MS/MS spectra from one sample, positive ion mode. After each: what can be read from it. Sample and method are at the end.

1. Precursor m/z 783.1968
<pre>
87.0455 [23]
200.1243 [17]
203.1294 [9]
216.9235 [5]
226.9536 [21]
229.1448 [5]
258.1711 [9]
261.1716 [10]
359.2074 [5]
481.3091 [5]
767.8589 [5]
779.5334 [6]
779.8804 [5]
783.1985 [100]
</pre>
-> Low-mass fragments fit 87.0455 C4H7O2+. RT = 11.8 min

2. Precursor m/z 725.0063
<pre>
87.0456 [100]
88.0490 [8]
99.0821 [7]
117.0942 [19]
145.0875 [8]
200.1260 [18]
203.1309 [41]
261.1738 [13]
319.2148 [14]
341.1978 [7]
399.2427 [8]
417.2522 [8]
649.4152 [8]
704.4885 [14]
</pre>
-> Low-mass fragments fit 145.0875 C7H13O3+, 99.0821 C6H11O+, 87.0456 C4H7O2+. RT = 9.8 min

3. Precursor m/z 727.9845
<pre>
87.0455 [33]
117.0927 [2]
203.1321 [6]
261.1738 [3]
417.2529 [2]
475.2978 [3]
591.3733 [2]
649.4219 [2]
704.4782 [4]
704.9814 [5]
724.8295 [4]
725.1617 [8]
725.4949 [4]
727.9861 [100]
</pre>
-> Low-mass fragments fit 117.0927 C6H13O2+, 87.0455 C4H7O2+. RT = 9.8 min

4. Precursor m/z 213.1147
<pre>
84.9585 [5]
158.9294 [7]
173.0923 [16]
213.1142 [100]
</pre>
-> Tentative composition C12H13N4+. A better scan would help confirm this. RT = 12.2 min

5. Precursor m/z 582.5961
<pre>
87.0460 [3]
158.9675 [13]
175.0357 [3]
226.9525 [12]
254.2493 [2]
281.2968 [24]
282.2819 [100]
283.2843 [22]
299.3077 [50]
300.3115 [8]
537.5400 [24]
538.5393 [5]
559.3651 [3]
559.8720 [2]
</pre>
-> Neutral losses: C2H7N to 537.5400. Likely N-[2-(hexadecanoylamino)ethyl]octadecanamide, CCCCCCCCCCCCCCCCCC(=O)NCCNC(=O)CCCCCCCCCCCCCCC or a close isomer (C36H72N2O2, [M+NH4]+). Estimated probability 0.72. RT = 11.7 min.
Chance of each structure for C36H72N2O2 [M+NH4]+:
N-[2-(hexadecanoylamino)ethyl]octadecanamide, CCCCCCCCCCCCCCCCCC(=O)NCCNC(=O)CCCCCCCCCCCCCCC 0.72
not listed 0.28

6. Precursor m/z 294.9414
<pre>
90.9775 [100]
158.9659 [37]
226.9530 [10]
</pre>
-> Reads as inorganic or metal-containing ion. Estimated probability 0.80. RT = 11.8 min

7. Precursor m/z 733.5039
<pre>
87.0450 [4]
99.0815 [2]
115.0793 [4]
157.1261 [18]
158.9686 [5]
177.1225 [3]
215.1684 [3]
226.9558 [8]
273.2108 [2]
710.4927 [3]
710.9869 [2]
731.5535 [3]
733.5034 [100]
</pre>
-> Low-mass fragments fit 99.0815 C6H11O+, 87.0450 C4H7O2+. RT = 10.4 min

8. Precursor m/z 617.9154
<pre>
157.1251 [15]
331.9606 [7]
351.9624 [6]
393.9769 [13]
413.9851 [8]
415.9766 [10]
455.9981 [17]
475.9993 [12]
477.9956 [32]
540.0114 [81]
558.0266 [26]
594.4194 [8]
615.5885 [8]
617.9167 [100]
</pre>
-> No confident match or formula. RT = 9.7 min

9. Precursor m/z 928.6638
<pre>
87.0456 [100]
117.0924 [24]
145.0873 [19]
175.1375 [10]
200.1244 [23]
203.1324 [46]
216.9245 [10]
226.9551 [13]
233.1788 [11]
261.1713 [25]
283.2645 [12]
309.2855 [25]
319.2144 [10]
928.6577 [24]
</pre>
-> Low-mass fragments fit 145.0873 C7H13O3+, 117.0924 C6H13O2+. RT = 11.1 min

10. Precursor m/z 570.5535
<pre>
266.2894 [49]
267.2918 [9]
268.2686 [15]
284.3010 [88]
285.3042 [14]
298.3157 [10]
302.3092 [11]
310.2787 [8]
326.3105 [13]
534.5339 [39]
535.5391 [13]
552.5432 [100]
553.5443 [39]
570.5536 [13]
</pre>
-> Neutral losses: H2O to 552.5432, 2 H2O to 534.5339. RT = 10.9 min

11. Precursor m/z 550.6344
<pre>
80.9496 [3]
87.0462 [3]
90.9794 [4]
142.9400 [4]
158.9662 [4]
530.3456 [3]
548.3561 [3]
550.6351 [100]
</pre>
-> Reads as inorganic or metal-containing ion. Estimated probability 0.65. RT = 11.3 min

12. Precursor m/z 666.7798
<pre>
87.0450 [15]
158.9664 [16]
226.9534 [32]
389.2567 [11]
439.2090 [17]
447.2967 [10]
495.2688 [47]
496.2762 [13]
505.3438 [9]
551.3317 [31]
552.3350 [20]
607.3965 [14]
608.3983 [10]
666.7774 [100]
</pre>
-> Low-mass fragments fit 87.0450 C4H7O2+. RT = 11.6 min

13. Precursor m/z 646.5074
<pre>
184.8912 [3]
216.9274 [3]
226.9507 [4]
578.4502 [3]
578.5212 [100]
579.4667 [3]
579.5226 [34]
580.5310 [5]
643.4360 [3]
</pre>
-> Reads as inorganic or metal-containing ion. Estimated probability 0.80. RT = 10.6 min

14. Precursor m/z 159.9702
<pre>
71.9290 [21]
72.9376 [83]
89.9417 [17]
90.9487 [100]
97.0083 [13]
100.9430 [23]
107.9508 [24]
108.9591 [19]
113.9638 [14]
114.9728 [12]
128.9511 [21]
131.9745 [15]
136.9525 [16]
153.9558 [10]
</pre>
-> Reads as inorganic or metal-containing ion. Estimated probability 0.80. RT = 12.5 min

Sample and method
Species: Mus musculus
Mass spectrometer: maXis
Preparation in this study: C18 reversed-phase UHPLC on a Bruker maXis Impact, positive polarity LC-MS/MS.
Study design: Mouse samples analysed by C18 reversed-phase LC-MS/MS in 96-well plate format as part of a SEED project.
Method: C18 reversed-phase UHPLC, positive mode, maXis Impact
Project: SEED - select analysis files
